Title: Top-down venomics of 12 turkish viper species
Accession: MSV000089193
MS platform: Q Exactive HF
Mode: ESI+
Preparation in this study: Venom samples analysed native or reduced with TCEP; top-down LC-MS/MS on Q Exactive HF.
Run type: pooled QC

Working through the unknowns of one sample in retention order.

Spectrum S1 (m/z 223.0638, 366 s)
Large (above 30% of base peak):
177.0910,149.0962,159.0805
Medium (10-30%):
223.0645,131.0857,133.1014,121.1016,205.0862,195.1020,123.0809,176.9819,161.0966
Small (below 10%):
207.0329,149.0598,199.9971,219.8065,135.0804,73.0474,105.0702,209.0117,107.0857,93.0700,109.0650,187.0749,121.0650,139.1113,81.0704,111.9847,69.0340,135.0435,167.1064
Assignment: Fragments with one fitting formula: 131.0857 C10H11+, 121.0650 C8H9O+, 109.0650 C7H9O+, 107.0857 C8H11+, 105.0702 C8H9+, 93.0700 C7H9+. No formula scored well. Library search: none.

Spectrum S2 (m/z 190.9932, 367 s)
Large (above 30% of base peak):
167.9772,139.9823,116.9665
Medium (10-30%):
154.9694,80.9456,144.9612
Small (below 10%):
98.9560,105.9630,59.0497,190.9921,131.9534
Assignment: Reads as inorganic or metal-containing ion. Confidence 0.80.

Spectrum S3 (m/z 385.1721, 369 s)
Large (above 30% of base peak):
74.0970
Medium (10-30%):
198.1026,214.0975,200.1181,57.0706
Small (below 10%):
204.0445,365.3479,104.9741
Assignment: Fragments with one fitting formula: 74.0970 C4H12N+, 57.0706 C4H9+. No formula scored well. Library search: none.

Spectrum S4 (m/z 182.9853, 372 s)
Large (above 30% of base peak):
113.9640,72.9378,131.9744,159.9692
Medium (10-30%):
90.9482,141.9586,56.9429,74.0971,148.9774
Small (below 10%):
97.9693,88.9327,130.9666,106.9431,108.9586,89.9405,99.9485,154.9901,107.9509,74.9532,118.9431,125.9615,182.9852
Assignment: Reads as inorganic or metal-containing ion. Confidence 0.80.

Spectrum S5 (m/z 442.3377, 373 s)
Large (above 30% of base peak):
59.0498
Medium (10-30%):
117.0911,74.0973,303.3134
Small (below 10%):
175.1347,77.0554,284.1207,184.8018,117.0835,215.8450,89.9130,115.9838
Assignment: Likely PPG (7), CC(O)COC(C)COC(C)COC(C)COC(C)COC(C)COC(C)CO (C21H44O8, [M+NH4]+). Confidence 0.81.
Chance of each structure for C21H44O8 [M+NH4]+: PPG (7), CC(O)COC(C)COC(C)COC(C)COC(C)COC(C)COC(C)CO, p=0.81 | other, p=0.19
Annotated peaks: 117.0911 = C6H13O2+ | 59.0498 = C3H7O+

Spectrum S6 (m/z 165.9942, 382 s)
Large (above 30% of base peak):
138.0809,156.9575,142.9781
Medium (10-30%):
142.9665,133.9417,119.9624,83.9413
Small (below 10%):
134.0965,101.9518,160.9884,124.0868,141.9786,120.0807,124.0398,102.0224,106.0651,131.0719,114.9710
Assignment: Reads as inorganic or metal-containing ion. Confidence 0.80.

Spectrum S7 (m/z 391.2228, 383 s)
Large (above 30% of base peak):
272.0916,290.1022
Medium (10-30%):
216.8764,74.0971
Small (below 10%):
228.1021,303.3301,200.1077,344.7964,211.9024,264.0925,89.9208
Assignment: Fragments with one fitting formula: 74.0971 C4H12N+. Formula candidates: C21H31N2O5+ 0.16. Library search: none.

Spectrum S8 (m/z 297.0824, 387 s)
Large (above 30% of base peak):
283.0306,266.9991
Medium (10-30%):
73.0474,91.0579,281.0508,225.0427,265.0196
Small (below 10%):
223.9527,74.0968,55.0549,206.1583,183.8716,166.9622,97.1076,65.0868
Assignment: Probably not a sample metabolite as such: iron adduct ion, FeC10H25O4S+. Confidence 0.68.

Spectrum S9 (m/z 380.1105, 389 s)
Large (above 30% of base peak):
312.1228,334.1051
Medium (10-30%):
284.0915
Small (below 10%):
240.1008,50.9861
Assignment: Ion formula probably C19H19NNaO6+. Another ion of the same compound would help confirm this. Confidence 0.87.
Annotated peaks: 334.1051 = C18H17NNaO4+ (loss of CH2O2) | 240.1008 = C13H15NNaO2+

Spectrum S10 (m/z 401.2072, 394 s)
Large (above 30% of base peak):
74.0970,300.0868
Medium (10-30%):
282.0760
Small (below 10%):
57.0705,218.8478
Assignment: Formula candidates: C22H29N2O5+ 0.70. The first would be C22H28N2O5 as [M+H]+. Assuming C22H29N2O5+: fragment formulas: 300.0868 C16H14NO5+, 74.0970 C4H12N+, 57.0705 C4H9+. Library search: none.

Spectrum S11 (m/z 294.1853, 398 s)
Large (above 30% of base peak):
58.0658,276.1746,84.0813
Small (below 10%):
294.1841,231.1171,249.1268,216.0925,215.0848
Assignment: [M+H]+ of C20H23NO; best candidate, uncertain: E-10-Hydroxyamitriptyline, CN(C)CCC=C1c2ccccc2CC(O)c2ccccc21. Class: Dibenzocycloheptenes. Confidence 0.69.
Chance of each structure for C20H23NO [M+H]+: E-10-Hydroxyamitriptyline, CN(C)CCC=C1c2ccccc2CC(O)c2ccccc21, p=0.69 | CN(C)CCCC1(O)c2ccccc2C=Cc2ccccc21, p=0.07 | other, p=0.24
Annotated peaks: 294.1841 = C20H24NO+ (precursor) | 276.1746 = C20H22N+ (loss of H2O) | 249.1268 = C18H17O+ (loss of C2H7N) | 231.1171 = C18H15+ (loss of C2H9NO) | 84.0813 = C5H10N+ | 58.0658 = C3H8N+

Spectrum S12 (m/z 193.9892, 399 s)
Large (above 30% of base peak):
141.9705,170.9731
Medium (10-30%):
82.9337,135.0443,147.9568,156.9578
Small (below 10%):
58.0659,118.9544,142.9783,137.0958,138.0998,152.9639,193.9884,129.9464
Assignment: Reads as inorganic or metal-containing ion. Confidence 0.80.

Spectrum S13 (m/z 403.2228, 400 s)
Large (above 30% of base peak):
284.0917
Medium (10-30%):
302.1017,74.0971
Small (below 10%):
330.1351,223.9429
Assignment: Ion formula probably C22H31N2O5+. Some main peaks are unassigned, so the spectrum may be mixed.

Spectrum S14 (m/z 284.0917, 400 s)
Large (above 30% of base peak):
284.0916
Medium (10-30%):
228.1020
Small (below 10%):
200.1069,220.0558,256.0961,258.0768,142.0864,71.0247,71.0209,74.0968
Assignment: Ion formula probably C16H14NO4+. Confidence 0.56.
Annotated peaks: 284.0916 = C16H14NO4+ (precursor) | 258.0768 = C14H12NO4+ (loss of C2H2) | 228.1020 = C14H14NO2+ (loss of C2O2) | 200.1069 = C13H14NO+ (loss of C3O3)

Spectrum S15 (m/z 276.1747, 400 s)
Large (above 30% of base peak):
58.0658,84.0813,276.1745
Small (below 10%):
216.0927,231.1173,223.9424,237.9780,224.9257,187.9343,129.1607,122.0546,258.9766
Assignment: [M+H]+ of C20H21N; best candidate, uncertain: cyclobenzaprine, CN(C)CCC=C1c2ccccc2C=Cc2ccccc21. Class: Dibenzocycloheptenes. Confidence 0.54.
Chance of each structure: cyclobenzaprine, CN(C)CCC=C1c2ccccc2C=Cc2ccccc21 as [M+H]+, p=0.54 | E-10-Hydroxyamitriptyline, CN(C)CCC=C1c2ccccc2CC(O)c2ccccc21 as [M+H-H2O]+, p=0.12 | other, p=0.34
Annotated peaks: 276.1745 = C20H22N+ (precursor) | 231.1173 = C18H15+ (loss of C2H7N) | 84.0813 = C5H10N+ | 58.0658 = C3H8N+

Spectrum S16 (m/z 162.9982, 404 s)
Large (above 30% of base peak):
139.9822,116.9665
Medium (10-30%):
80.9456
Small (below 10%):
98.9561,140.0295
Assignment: Reads as inorganic or metal-containing ion. Confidence 0.80.
